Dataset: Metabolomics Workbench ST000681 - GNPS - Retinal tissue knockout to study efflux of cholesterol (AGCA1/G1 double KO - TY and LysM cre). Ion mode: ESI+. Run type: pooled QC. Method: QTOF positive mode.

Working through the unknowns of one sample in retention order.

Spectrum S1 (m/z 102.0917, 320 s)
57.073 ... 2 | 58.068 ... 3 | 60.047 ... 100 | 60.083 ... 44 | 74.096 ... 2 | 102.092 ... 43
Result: Tentative composition C5H12NO+.

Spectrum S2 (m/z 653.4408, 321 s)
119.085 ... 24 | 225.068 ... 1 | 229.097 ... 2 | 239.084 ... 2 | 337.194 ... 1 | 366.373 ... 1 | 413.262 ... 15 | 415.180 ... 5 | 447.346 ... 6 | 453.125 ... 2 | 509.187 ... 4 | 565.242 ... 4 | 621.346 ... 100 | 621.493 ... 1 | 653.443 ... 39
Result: Tentative composition C40H61O7+. Another ion of the same compound would help confirm this. Some main peaks are unassigned, so the spectrum may be mixed.

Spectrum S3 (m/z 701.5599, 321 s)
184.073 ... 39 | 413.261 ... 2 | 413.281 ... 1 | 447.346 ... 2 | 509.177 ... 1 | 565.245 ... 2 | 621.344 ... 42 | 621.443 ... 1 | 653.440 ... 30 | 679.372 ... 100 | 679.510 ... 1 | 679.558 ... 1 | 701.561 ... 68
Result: Ion formula C39H78N2O6P+; adduct and structure open. Some main peaks are unassigned, so the spectrum may be mixed.

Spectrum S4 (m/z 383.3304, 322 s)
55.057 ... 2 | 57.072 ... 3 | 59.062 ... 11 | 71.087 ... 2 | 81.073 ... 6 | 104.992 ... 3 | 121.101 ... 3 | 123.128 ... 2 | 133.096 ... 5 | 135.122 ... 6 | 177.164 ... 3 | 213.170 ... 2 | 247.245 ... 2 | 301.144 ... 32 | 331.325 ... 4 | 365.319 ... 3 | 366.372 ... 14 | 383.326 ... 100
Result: Losses from the precursor: H2O to 365.319. By mass alone: 133.096 C5H13N2O2+, 121.101 C9H13+. No formula scored well. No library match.

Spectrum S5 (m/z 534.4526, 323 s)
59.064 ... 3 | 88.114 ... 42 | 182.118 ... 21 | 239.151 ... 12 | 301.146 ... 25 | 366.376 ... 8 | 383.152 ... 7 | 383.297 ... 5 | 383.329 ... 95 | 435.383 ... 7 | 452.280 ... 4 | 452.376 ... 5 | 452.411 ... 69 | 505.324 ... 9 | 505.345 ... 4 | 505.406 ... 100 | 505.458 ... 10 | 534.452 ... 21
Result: Ion formula C33H60NO4+; adduct and structure open. A better scan would help confirm this. Some main peaks are unassigned, so the spectrum may be mixed.

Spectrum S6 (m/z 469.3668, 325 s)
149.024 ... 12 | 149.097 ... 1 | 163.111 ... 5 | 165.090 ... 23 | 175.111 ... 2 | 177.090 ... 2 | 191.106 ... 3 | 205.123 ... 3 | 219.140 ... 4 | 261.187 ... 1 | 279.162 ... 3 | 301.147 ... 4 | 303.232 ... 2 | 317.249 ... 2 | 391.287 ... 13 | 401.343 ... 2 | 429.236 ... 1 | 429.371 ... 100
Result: Likely formula C29H50O3 ([M+Na]+, ion C29H50NaO3+). (p = 0.84).
Structure candidates for C29H50O3 [M+Na]+, most likely first: Cc1c(O)c(C)c2c(c1CO)OC(C)(CCCC(C)CCCC(C)CCCC(C)C)CC2 (15%) | 13-hydroxy-alpha-tocopherol, Cc1c(C)c2c(c(C)c1O)CCC(C)(CCCC(C)CCCC(C)CCCC(C)CO)O2 (10%) | Tocopherylquinone, CC1=C(C)C(=O)C(CCC(C)(O)CCCC(C)CCCC(C)CCCC(C)C)=C(C)C1=O (9%) | Cc1c(C)c2c(c(C)c1O)CCC(C)(CCCC(C)CCCC(C)CCCC(C)(C)O)O2 (7%) | not listed (59%)
Peak assignments: 165.090 C10H13O2+ | 163.111 C11H15O+

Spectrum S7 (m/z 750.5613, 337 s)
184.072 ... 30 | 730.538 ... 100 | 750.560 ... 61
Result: Tentative composition C40H81NO9P+. A better scan would help confirm this.

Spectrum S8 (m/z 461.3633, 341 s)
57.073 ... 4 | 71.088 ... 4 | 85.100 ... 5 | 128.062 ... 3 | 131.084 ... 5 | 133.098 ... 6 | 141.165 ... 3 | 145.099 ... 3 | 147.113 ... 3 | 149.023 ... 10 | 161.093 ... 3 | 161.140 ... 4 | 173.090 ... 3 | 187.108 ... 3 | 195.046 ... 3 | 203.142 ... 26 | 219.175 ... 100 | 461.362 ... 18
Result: Ion formula C29H49O4+; adduct and structure open. Likely class: Benzene and substituted derivatives. A better scan would help confirm this. (p = 0.95).
Peak assignments: 461.362 precursor | 219.175 C15H23O+ | 203.142 C14H19O+ | 149.023 C8H5O3+ | 131.084 C10H11+ | 85.100 C6H13+

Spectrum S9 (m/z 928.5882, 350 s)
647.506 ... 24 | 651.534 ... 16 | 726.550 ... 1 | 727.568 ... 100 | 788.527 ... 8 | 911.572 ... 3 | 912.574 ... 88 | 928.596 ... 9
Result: Tentative composition C49H87NO13P+. A better scan would help confirm this. (p = 0.72).
Peak assignments: 928.596 precursor | 912.574 C49H85O13P+• | 727.568 C42H79O9+ | 647.506 C36H71O9+

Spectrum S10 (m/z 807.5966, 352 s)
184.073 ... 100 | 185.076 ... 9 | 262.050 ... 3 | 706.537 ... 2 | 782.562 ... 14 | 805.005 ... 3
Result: A weak lead: SM 41:6;O3, C46H83N2O7P, [M+H]+. (p = 0.51).
Peak assignments: 184.073 C5H15NO4P+

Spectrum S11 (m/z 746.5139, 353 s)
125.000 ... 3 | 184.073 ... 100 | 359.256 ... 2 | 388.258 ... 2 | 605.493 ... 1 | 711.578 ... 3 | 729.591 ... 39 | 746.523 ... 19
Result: Tentative composition C43H73NO7P+. A better scan would help confirm this. (p = 0.71).
Peak assignments: 184.073 C5H15NO4P+

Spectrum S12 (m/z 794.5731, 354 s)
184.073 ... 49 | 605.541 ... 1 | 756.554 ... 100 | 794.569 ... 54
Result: Tentative composition C45H81NO8P+. (p = 0.67).
Peak assignments: 794.569 precursor | 756.554 C42H79NO8P+ | 184.073 C5H15NO4P+

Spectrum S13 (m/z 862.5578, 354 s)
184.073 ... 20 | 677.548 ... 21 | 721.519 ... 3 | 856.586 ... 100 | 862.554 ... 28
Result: Tentative composition C48H81NO10P+. Some main peaks are unassigned, so the spectrum may be mixed.

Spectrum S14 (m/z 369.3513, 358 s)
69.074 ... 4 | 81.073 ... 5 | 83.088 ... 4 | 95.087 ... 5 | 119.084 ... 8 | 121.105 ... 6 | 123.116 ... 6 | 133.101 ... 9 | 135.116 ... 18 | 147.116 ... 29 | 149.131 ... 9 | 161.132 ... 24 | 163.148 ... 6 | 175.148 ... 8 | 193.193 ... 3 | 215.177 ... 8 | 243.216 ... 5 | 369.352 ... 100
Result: [M+H-H2O]+ of C27H46O; best candidate, uncertain: Cholesterol, CC(C)CCCC(C)C1CCC2C3CC=C4CC(O)CCC4(C)C3CCC12C. Likely class: Steroids and steroid derivatives. A better scan would help confirm this. (p = 0.56).
Structure candidates for C27H46O [M+H-H2O]+, most likely first: Cholesterol, CC(C)CCCC(C)C1CCC2C3CC=C4CC(O)CCC4(C)C3CCC12C (56%) | not listed (44%)
Peak assignments: 369.352 precursor | 175.148 C13H19+ | 163.148 C12H19+ | 161.132 C12H17+ | 147.116 C11H15+ | 135.116 C10H15+ | 133.101 C10H13+

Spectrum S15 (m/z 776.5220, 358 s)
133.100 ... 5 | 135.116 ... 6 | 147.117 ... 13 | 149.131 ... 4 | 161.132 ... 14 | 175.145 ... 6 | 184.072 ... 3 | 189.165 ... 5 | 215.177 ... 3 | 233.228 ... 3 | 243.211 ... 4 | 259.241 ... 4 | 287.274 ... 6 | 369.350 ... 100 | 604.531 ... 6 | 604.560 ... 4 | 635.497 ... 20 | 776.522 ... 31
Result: Tentative composition C44H75NO8P+. Likely class: Glycerophospholipids. (p = 0.75).
Peak assignments: 776.522 precursor | 604.531 C38H70NO4+ | 369.350 C27H45+ | 287.274 C21H35+ | 243.211 C18H27+ | 161.132 C12H17+ | 147.117 C11H15+ | 135.116 C10H15+ | 133.100 C10H13+

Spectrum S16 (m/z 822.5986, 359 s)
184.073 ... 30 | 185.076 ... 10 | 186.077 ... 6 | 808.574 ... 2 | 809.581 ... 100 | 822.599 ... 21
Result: Tentative composition C47H85NO8P+. A better scan would help confirm this. Some main peaks are unassigned, so the spectrum may be mixed.

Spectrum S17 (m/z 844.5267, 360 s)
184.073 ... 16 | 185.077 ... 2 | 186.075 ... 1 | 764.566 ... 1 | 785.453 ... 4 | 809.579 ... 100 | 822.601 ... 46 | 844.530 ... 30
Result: Tentative composition C46H80KNO8P+. Another ion of the same compound would help confirm this. Some main peaks are unassigned, so the spectrum may be mixed.

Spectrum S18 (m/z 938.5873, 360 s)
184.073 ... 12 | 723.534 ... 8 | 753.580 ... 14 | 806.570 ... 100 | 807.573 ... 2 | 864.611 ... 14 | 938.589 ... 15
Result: A weak lead: PS 48:11, C54H84NO10P, [M+H]+. (p = 0.64).
Peak assignments: 938.589 precursor | 184.073 C5H15NO4P+

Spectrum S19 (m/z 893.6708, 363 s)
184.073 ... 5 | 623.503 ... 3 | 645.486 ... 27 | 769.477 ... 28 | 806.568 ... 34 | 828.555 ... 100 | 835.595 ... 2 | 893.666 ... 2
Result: Tentative composition C51H94N2O8P+. A better scan would help confirm this. Some main peaks are unassigned, so the spectrum may be mixed.

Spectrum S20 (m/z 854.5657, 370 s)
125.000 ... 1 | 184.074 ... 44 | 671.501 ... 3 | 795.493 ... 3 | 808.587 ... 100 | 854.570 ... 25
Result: Ion formula C48H82NNaO8P+; adduct and structure open. Another ion of the same compound would help confirm this.

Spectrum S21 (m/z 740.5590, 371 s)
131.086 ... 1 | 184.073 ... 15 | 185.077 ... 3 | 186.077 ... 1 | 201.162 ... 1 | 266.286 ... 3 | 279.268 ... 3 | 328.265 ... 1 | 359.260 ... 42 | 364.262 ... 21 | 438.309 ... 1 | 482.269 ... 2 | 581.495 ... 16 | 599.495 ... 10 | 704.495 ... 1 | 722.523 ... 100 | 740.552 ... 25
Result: Tentative composition C42H79NO7P+. Another ion of the same compound would help confirm this. (p = 0.72).
Peak assignments: 740.552 precursor | 722.523 C42H75O7P+• | 581.495 C39H65O3+ | 184.073 C5H15NO4P+

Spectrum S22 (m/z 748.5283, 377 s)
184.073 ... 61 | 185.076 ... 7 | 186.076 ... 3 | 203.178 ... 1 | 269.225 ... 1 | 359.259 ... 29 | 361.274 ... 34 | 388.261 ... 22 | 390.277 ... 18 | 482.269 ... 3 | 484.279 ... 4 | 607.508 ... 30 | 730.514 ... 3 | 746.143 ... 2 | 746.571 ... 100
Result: Ion formula C43H75NO7P+; adduct and structure open. Likely class: Glycerophospholipids. (p = 0.99).
Peak assignments: 607.508 C41H67O3+ | 361.274 C23H37O3+ | 359.259 C23H35O3+ | 184.073 C5H15NO4P+

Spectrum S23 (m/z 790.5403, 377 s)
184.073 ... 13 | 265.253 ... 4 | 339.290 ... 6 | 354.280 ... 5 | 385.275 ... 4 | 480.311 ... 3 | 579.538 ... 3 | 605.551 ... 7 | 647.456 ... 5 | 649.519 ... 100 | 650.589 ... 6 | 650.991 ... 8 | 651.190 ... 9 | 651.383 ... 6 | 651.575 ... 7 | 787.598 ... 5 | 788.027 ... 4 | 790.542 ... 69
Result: Tentative composition C45H77NO8P+. Likely class: Glycerophospholipids. (p = 0.89).
Peak assignments: 790.542 precursor | 651.575 C44H75O3+ | 650.589 C44H76NO2+ | 649.519 C43H69O4+ | 647.456 C42H64O3P+ | 605.551 C39H73O4+ | 385.275 C25H37O3+ | 354.280 C24H36NO+ | 339.290 C21H39O3+ | 184.073 C5H15NO4P+

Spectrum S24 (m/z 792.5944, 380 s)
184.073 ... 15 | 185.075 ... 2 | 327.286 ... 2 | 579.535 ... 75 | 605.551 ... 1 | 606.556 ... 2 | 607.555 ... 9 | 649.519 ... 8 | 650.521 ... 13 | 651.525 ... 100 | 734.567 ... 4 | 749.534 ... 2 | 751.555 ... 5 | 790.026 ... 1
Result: Likely formula C46H82NO7P ([M+H]+, ion C46H83NO7P+). Likely class: Glycerophospholipids. (p = 0.77).
Peak assignments: 579.535 C37H71O4+ | 184.073 C5H15NO4P+

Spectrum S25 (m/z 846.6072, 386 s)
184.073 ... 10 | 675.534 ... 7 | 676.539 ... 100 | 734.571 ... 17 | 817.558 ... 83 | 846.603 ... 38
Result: Tentative composition C49H85NO8P+. A better scan would help confirm this. (p = 0.68).
Peak assignments: 846.603 precursor | 817.558 C47H80NO8P+• | 184.073 C5H15NO4P+
